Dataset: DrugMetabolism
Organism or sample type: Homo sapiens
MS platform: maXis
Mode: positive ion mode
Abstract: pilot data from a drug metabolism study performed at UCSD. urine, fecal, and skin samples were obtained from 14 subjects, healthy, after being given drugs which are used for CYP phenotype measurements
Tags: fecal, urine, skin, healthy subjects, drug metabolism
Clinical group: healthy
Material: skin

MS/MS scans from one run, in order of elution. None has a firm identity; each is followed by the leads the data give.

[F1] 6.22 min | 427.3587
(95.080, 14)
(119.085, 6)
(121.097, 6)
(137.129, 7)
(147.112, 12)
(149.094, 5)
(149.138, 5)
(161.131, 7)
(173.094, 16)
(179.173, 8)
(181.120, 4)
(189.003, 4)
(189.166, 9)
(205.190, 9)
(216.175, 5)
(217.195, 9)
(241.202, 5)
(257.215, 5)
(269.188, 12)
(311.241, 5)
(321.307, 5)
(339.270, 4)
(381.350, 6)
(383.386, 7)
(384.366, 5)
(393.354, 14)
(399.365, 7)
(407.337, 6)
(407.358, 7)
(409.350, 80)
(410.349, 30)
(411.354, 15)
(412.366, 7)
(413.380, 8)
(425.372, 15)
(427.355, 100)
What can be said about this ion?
Tentative composition C29H47O2+.

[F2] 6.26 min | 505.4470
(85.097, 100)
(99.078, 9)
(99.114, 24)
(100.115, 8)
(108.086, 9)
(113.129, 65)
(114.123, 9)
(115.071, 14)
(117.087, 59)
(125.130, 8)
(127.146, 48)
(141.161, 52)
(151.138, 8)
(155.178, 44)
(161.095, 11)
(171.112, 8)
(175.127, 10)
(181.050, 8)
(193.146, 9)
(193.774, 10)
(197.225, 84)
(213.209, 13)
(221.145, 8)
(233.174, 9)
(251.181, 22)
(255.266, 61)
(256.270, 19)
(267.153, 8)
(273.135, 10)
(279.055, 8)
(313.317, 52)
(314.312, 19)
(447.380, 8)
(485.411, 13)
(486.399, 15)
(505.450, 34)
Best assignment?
Tentative composition C29H61O6+.

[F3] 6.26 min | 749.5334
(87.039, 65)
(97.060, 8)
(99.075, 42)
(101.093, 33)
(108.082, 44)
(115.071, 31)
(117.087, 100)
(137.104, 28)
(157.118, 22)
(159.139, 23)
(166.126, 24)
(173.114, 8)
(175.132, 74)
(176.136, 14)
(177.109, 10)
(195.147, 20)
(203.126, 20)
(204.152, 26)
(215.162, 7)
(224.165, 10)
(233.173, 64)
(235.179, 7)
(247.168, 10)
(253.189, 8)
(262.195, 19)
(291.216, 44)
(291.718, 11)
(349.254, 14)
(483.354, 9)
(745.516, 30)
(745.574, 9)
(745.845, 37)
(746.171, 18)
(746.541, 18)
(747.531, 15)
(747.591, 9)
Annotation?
By mass alone: 159.139 C9H19O2+, 108.082 C7H10N+. No formula scored well. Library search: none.

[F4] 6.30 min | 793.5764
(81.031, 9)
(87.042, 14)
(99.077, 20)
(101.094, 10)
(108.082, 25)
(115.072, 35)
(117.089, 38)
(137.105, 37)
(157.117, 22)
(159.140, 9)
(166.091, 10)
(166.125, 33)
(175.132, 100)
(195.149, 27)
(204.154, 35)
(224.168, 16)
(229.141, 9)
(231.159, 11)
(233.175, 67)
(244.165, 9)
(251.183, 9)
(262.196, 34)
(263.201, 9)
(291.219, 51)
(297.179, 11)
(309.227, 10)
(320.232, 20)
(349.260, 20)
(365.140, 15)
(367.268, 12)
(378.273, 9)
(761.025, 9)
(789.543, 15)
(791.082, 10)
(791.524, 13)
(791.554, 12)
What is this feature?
Tentative composition C44H83NaO8P+. This ion alone may not settle the call. (p = 0.86).
Peak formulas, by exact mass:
81.031: C3H6NaO+
87.042: C4H7O2+
101.094: C6H13O+
117.089: C6H13O2+
175.132: C9H19O3+
231.159: C12H23O4+
233.175: C12H25O4+
251.183: C12H27O5+

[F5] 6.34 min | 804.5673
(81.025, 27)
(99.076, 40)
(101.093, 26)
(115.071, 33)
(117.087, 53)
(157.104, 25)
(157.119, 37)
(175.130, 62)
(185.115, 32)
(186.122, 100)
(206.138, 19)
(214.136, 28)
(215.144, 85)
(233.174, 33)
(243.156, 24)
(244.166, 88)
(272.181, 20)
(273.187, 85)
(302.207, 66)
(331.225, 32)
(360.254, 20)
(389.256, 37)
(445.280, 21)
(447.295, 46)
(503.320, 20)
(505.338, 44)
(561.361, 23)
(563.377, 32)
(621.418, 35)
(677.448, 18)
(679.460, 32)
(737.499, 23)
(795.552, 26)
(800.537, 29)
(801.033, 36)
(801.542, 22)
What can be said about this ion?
Tentative composition C45H79N3O7P+. This ion alone may not settle the call. (p = 0.62).
Peak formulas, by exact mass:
185.115: C10H17O3+
186.122: C8H16N3O2+
206.138: C9H20NO4+
215.144: C15H19O+
233.174: C12H25O4+
244.166: C11H22N3O3+
447.295: C22H44N2O5P+
503.320: C25H48N2O6P+
561.361: C28H54N2O7P+
563.377: C28H56N2O7P+
677.448: C39H66O7P+
679.460: C39H68O7P+
737.499: C44H70N2O5P+ loss of CH9NO2

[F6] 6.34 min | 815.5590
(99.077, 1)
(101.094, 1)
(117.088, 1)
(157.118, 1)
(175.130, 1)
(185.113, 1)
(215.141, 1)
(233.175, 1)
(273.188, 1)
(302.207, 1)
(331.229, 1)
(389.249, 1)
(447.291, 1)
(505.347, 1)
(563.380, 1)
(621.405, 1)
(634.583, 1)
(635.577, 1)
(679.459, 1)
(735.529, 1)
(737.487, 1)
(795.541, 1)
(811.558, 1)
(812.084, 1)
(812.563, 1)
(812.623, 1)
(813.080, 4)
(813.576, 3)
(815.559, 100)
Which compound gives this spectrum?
Tentative composition C46H81NaO8P+. This ion alone may not settle the call.

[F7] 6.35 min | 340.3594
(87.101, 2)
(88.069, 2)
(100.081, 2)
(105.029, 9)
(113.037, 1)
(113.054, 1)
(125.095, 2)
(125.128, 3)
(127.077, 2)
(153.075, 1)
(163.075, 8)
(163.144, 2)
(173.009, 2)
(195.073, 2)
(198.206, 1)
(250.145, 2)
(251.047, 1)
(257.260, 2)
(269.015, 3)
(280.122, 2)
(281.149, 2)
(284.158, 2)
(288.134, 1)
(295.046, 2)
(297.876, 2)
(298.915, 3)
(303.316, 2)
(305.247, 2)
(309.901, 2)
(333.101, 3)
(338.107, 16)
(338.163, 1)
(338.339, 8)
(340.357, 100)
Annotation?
Tentative composition C22H46NO+. This scan alone may not settle the call.

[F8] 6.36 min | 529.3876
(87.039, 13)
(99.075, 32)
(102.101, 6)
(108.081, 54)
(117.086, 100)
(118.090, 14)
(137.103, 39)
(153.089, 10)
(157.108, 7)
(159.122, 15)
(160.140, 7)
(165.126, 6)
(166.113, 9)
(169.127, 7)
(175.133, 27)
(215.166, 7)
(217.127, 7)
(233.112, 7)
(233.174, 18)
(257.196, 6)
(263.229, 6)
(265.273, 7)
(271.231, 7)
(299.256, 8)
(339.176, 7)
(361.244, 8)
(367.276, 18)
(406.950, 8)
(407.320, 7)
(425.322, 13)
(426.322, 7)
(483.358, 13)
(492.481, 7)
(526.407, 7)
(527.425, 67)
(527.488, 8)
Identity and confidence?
Tentative composition C33H53O5+. This ion alone may not settle the call. Much of the strong signal is not assigned to this ion.

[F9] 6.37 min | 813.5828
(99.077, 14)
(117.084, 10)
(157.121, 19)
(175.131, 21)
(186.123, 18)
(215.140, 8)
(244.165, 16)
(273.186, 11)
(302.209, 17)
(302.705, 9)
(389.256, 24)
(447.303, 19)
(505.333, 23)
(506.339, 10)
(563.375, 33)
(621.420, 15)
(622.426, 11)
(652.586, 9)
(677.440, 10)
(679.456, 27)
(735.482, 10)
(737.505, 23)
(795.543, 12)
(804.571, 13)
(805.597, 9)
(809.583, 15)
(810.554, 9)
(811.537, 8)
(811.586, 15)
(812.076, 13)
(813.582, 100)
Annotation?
Tentative composition C47H83NaO7P+. This ion alone may not settle the call.

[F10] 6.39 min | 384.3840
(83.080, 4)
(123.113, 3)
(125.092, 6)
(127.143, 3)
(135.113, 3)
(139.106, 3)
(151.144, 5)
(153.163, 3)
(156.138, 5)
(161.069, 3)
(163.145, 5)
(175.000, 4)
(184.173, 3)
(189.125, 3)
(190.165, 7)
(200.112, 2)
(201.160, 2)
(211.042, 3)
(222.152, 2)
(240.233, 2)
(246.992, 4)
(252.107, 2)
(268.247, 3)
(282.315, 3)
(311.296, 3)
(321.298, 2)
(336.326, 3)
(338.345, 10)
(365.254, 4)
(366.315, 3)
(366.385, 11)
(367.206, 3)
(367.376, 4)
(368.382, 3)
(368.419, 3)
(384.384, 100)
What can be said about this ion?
Tentative composition C24H50NO2+.

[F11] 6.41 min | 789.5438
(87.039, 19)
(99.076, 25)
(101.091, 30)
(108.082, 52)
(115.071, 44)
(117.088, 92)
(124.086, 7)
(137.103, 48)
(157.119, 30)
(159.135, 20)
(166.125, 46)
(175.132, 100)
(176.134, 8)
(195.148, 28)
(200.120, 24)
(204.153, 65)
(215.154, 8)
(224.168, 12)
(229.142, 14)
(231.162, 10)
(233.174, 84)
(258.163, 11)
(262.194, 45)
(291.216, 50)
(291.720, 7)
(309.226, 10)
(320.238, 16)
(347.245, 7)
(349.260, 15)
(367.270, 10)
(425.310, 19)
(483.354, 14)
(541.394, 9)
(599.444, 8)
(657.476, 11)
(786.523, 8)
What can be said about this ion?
Tentative composition C46H78O8P+. This ion alone may not settle the call.

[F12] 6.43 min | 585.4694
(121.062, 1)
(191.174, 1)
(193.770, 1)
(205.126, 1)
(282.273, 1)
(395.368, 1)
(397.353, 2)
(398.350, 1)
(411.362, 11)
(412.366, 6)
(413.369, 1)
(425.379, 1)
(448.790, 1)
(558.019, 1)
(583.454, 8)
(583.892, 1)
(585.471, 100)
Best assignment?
Ion formula C32H66NaO7+; adduct and structure open. This ion alone may not settle the call.

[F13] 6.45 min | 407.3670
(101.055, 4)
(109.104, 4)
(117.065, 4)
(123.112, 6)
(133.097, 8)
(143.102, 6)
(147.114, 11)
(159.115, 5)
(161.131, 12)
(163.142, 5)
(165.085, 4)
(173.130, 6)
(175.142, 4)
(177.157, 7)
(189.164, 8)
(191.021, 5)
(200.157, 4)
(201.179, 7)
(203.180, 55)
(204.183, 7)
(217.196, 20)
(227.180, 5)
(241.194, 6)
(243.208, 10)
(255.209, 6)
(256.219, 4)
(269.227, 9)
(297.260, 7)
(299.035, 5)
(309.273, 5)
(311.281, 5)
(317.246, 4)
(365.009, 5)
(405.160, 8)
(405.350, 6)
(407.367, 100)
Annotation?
Tentative composition C30H47+. (p = 0.59).
Peak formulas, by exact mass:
147.114: C11H15+
159.115: C12H15+
161.131: C12H17+
173.130: C13H17+
189.164: C14H21+
203.180: C15H23+
217.196: C16H25+
227.180: C17H23+
241.194: C18H25+
243.208: C18H27+
255.209: C19H27+
269.227: C20H29+
297.260: C22H33+
407.367: C30H47+ precursor

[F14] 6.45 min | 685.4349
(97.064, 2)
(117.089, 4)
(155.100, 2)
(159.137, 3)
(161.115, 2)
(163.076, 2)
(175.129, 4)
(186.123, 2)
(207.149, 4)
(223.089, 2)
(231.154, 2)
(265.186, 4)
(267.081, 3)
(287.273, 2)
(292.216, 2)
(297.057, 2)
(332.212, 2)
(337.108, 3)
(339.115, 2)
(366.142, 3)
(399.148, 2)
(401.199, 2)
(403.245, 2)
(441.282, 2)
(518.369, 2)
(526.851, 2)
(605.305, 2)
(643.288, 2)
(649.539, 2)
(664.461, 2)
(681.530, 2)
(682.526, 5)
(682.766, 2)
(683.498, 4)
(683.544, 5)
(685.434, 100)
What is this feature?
Ion formula C42H63NaO4P+; adduct and structure open. This ion alone may not settle the call.

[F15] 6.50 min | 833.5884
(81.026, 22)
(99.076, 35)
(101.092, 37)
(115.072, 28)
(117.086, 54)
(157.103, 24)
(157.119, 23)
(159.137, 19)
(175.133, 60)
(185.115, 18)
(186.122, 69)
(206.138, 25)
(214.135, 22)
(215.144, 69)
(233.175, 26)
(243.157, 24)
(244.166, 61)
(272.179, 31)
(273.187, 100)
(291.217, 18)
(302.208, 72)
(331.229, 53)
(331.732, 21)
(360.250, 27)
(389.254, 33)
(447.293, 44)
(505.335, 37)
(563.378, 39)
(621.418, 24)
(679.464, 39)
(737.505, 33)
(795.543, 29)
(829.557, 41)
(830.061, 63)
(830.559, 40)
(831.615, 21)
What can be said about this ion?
Tentatively the lipid PC 40:7 (C48H82NO8P, [M+H]+). What was isolated is the M+1 isotope of that ion. (p = 0.52)
